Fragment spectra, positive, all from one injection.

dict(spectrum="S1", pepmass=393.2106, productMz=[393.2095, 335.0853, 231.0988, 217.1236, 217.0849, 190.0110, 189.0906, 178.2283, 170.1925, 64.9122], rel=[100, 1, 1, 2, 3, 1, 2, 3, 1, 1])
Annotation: The ion is C16H34NaO9+. Another ion of the same compound would help confirm this. Energy setting: 25.

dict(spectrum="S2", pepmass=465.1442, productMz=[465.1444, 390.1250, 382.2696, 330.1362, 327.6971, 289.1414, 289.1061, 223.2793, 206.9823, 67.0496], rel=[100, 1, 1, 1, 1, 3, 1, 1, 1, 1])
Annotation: Ion formula probably C23H22ClN6O3+. Energy setting: 20.

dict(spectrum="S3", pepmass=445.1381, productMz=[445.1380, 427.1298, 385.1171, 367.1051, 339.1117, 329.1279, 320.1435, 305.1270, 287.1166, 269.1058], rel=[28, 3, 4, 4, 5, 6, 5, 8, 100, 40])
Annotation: Reads as metal adduct ion. Energy setting: 25.

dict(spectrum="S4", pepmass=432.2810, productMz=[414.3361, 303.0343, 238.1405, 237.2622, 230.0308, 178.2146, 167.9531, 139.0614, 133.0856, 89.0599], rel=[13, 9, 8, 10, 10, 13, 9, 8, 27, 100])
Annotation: Ion formula probably C18H42NO10+. Energy setting: 40.
Peak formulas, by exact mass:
- 89.0599 C4H9O2+
- 133.0856 C6H13O3+

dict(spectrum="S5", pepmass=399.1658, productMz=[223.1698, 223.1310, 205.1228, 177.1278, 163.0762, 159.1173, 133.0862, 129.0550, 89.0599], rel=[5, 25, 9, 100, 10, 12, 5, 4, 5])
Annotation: Likely formula C19H26O9 ([M+H]+, ion C19H27O9+). Energy setting: 25.
Peak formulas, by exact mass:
- 89.0599 C4H9O2+
- 133.0862 C6H13O3+
- 159.1173 C12H15+
- 163.0762 C10H11O2+
- 177.1278 C12H17O+
- 205.1228 C13H17O2+ (loss of C6H10O7)
- 223.1698 C14H23O2+ (loss of C5H4O7)

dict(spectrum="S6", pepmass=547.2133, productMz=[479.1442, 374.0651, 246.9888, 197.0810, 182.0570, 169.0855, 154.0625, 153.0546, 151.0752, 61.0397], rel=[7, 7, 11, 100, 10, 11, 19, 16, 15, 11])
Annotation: By mass alone: 153.0546 C8H9O3+. Energy setting: 60.

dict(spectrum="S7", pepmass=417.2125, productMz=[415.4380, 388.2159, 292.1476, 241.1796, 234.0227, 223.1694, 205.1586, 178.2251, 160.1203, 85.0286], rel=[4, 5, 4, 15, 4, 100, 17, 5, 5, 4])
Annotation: Likely formula C20H32O9 ([M+H]+, ion C20H33O9+). A better scan would help confirm this. Energy setting: 25.
Peak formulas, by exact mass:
- 85.0286 C4H5O2+
- 205.1586 C14H21O+
- 223.1694 C14H23O2+ (loss of C6H10O7)
- 241.1796 C14H25O3+ (loss of C6H8O6)

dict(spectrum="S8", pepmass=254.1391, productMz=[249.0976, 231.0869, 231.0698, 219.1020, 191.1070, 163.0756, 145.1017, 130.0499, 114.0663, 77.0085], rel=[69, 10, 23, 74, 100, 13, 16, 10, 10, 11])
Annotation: Tentatively Ibuprofen carboxy acid, CC(Cc1ccc(C(C)C(=O)O)cc1)C(=O)O or a related isomer (C13H16O4, [M+NH4]+). Energy setting: 25.
Ranked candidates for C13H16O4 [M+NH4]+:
- Ibuprofen carboxy acid, CC(Cc1ccc(C(C)C(=O)O)cc1)C(=O)O, p=0.12
- not listed, p=0.88
Peak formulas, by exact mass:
- 145.1017 C11H13+ (loss of C2H7NO4)
- 163.0756 C10H11O2+ (loss of C3H9NO2)
- 191.1070 C12H15O2+ (loss of CH5NO2)
- 219.1020 C13H15O3+ (loss of H2O + NH3)

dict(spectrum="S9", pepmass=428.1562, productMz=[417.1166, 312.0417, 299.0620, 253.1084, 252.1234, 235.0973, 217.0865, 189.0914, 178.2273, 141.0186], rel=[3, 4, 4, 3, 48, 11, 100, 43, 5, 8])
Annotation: Ion formula probably C19H26NO10+. Energy setting: 20.
Peak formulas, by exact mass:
- 141.0186 C6H5O4+
- 189.0914 C12H13O2+
- 217.0865 C13H13O3+
- 235.0973 C13H15O4+ (loss of C6H11NO6)
- 252.1234 C13H18NO4+ (loss of C6H8O6)

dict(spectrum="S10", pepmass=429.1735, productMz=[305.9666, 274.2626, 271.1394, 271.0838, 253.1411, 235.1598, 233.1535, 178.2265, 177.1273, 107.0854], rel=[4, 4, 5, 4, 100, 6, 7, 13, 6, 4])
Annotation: Likely formula C18H30O10 ([M+Na]+, ion C18H30NaO10+). A better scan would help confirm this. Energy setting: 40.
Peak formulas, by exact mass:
- 107.0854 C8H11+
- 177.1273 C12H17O+
- 233.1535 C15H21O2+ (loss of C3H9NaO8)
- 253.1411 C12H22NaO4+ (loss of C6H8O6)
- 271.1394 C10H23O8+ (loss of C8H7NaO2)

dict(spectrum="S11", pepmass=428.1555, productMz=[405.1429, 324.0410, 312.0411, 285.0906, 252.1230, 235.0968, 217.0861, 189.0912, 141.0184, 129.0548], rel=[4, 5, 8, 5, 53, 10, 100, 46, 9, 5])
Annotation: Ion formula probably C19H26NO10+. Energy setting: 20.
Peak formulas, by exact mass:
- 129.0548 C6H9O3+
- 141.0184 C6H5O4+
- 189.0912 C12H13O2+
- 217.0861 C13H13O3+
- 235.0968 C13H15O4+ (loss of C6H11NO6)
- 252.1230 C13H18NO4+ (loss of C6H8O6)

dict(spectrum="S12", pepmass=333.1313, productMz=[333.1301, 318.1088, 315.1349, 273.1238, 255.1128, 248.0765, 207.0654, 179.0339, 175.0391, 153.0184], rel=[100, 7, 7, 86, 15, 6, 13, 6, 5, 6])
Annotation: Likely formula C16H22O6 ([M+Na]+, ion C16H22NaO6+). Energy setting: 25.

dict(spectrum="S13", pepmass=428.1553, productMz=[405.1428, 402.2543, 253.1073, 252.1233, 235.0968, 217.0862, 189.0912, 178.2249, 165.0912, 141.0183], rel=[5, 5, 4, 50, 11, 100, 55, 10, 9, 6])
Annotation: Ion formula probably C19H26NO10+. Energy setting: 20.
Peak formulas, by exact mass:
- 141.0183 C6H5O4+
- 165.0912 C10H13O2+
- 189.0912 C12H13O2+
- 217.0862 C13H13O3+
- 235.0968 C13H15O4+ (loss of C6H11NO6)
- 252.1233 C13H18NO4+ (loss of C6H8O6)
- 253.1073 C13H17O5+ (loss of C6H9NO5)

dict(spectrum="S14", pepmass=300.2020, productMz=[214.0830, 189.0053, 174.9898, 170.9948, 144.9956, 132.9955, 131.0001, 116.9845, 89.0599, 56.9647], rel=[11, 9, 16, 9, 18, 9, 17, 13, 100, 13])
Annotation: [M+NH4]+ of C12H26O7; best candidate, uncertain: Hexaethylene glycol, OCCOCCOCCOCCOCCOCCO. A better scan would help confirm this. Energy setting: 50.
Ranked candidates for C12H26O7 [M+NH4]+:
- Hexaethylene glycol, OCCOCCOCCOCCOCCOCCO, p=0.52
- not listed, p=0.48
Peak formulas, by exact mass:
- 89.0599 C4H9O2+

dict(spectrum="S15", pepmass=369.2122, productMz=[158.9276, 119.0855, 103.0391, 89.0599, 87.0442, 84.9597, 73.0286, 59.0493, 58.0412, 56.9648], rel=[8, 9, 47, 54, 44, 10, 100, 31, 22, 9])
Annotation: Candidate ion formulas, none certain: C16H33O9+, score 0.69. If right, neutral C16H32O9, [M+H]+. Assuming C16H33O9+: peaks explained: 119.0855 C9H11+, 103.0391 C4H7O3+, 89.0599 C4H9O2+, 87.0442 C4H7O2+, 73.0286 C3H5O2+, 59.0493 C3H7O+. Energy setting: 50.

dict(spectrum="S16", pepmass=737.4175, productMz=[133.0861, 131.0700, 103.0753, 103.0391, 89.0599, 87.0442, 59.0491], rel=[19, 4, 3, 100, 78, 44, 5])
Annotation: Candidate ion formulas, none certain: C32H65O18+, score 0.65. If right, neutral C32H64O18, [M+H]+. Assuming C32H65O18+: assigned ions: 133.0861 C6H13O3+, 131.0700 C6H11O3+, 103.0391 C4H7O3+, 89.0599 C4H9O2+, 87.0442 C4H7O2+, 59.0491 C3H7O+. Energy setting: 40.

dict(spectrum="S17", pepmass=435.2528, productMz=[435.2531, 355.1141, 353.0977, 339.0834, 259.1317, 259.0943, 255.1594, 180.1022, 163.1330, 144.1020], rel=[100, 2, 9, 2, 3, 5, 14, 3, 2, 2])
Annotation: By mass alone: 163.1330 C8H19O3+, 144.1020 C7H14NO2+. Energy setting: 20.

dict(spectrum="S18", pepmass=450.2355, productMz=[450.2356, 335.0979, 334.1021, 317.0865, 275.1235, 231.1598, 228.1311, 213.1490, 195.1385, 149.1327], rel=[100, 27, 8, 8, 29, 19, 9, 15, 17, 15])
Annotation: By mass alone: 149.1327 C11H17+. Energy setting: 20.

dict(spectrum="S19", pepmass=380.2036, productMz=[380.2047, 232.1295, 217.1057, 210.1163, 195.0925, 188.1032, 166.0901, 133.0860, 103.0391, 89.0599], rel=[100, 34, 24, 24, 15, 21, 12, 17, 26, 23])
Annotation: By mass alone: 133.0860 C6H13O3+, 103.0391 C4H7O3+, 89.0599 C4H9O2+. Commonly read as 133.0860 (polyethylene glycol unit), 89.0599 (polyethylene glycol unit), though other structures fit. Energy setting: 10.

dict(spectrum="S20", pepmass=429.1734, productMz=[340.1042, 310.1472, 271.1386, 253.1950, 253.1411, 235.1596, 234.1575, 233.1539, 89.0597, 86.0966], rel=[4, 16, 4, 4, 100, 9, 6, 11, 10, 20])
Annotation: Mass differences fit C6H8O6 to 253.1411. By mass alone: 89.0597 C4H9O2+, 86.0966 C5H12N+. Commonly read as 86.0966 (leucine or isoleucine immonium), though other structures fit. Energy setting: 40.

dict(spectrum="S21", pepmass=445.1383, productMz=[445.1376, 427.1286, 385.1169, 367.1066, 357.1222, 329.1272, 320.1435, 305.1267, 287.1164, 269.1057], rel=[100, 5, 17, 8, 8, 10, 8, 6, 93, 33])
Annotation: Reads as metal adduct ion. Energy setting: 20.

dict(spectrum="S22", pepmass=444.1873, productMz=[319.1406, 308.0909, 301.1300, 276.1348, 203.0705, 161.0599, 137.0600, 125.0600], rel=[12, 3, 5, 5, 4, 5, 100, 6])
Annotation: Ion formula probably C20H30NO10+. Energy setting: 40.
Peak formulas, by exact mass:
- 125.0600 C7H9O2+
- 137.0600 C8H9O2+
- 161.0599 C10H9O2+
- 203.0705 C12H11O3+

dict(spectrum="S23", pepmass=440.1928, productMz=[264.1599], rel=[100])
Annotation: Ion formula probably C21H30NO9+. Another ion of the same compound would help confirm this. Energy setting: 20.
Peak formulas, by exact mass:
- 264.1599 C15H22NO3+ (loss of C6H8O6)

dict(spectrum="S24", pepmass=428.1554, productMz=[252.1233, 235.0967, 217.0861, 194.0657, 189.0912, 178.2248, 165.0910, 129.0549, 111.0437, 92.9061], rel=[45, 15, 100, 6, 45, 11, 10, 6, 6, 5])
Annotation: Ion formula probably C19H26NO10+. Energy setting: 20.
Peak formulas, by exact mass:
- 111.0437 C6H7O2+
- 129.0549 C6H9O3+
- 165.0910 C10H13O2+
- 189.0912 C12H13O2+
- 194.0657 C6H12NO6+
- 217.0861 C13H13O3+
- 235.0967 C13H15O4+ (loss of C6H11NO6)
- 252.1233 C13H18NO4+ (loss of C6H8O6)

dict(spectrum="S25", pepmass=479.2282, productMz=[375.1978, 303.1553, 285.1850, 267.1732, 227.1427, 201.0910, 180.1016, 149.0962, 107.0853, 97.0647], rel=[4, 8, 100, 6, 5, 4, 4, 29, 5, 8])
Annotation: Likely formula C25H34O9 ([M+H]+, ion C25H35O9+). Class: Steroids and steroid derivatives. A better scan would help confirm this. Energy setting: 40.
Peak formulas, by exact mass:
- 97.0647 C6H9O+
- 107.0853 C8H11+
- 149.0962 C10H13O+
- 227.1427 C16H19O+
- 285.1850 C19H25O2+ (loss of C6H10O7)

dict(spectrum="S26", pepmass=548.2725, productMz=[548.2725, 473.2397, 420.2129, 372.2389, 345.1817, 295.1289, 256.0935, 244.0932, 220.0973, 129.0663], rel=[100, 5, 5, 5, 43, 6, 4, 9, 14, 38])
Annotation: Mass differences fit C2H5NO2 to 473.2397. By mass alone: 129.0663 C5H9N2O2+. Energy setting: 20.

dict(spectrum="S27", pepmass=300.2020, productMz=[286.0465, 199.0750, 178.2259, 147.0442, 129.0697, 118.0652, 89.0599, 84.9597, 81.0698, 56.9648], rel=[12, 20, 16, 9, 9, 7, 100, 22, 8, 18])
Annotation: [M+NH4]+ of C12H26O7; best candidate, uncertain: Hexaethylene glycol, OCCOCCOCCOCCOCCOCCO. A better scan would help confirm this. Energy setting: 50.
Ranked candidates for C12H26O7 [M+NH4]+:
- Hexaethylene glycol, OCCOCCOCCOCCOCCOCCO, p=0.58
- not listed, p=0.42
Peak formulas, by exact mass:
- 81.0698 C6H9+
- 89.0599 C4H9O2+
- 129.0697 C10H9+ (loss of C2H21NO7)

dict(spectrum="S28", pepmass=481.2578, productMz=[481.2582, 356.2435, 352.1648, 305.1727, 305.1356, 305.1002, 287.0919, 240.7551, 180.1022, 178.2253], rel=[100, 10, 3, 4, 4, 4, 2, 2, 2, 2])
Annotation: The ion is C21H41N2O8S+. A better scan would help confirm this. Energy setting: 20.

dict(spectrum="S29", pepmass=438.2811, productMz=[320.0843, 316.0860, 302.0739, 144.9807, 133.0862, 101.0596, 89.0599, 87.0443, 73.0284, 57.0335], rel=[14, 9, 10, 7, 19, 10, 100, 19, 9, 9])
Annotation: By mass alone: 133.0862 C6H13O3+, 101.0596 C5H9O2+, 89.0599 C4H9O2+, 87.0443 C4H7O2+, 73.0284 C3H5O2+, 57.0335 C3H5O+. Commonly read as 133.0862 (polyethylene glycol unit), 89.0599 (polyethylene glycol unit), though other structures fit. Energy setting: 60.

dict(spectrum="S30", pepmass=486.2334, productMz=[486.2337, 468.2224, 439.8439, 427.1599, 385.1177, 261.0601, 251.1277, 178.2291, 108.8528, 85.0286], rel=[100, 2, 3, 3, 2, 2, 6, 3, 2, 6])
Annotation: Mass differences fit H2O to 468.2224, C3H9N to 427.1599. By mass alone: 85.0286 C4H5O2+. Energy setting: 20.

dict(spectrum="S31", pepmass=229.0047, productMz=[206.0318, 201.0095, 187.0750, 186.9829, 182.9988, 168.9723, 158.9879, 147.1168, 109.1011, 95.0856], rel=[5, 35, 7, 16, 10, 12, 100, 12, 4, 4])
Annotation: Mass differences fit CO to 201.0095, CH2O2 to 182.9988. Energy setting: 25.

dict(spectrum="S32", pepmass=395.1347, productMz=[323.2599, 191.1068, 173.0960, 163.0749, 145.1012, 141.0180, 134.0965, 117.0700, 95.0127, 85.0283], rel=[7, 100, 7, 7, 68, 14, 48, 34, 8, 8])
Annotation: Ion formula probably C19H23O9+. Energy setting: 50.
Peak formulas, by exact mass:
- 85.0283 C4H5O2+
- 95.0127 C5H3O2+
- 117.0700 C9H9+
- 141.0180 C6H5O4+
- 145.1012 C11H13+
- 163.0749 C10H11O2+
- 173.0960 C12H13O+
- 191.1068 C12H15O2+

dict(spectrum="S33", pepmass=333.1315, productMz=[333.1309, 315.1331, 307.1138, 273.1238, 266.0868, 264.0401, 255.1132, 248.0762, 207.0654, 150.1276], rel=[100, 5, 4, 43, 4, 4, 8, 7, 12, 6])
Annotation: Likely formula C16H22O6 ([M+Na]+, ion C16H22NaO6+). Energy setting: 25.

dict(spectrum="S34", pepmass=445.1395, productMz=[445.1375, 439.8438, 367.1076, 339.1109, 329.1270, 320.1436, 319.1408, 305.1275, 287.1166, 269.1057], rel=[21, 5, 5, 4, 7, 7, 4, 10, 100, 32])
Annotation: Reads as metal adduct ion. Energy setting: 25.

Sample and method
Species named by the depositors: Homo sapiens
Dataset: Recurrent unidentified spectra of human urine (consensus spectra)
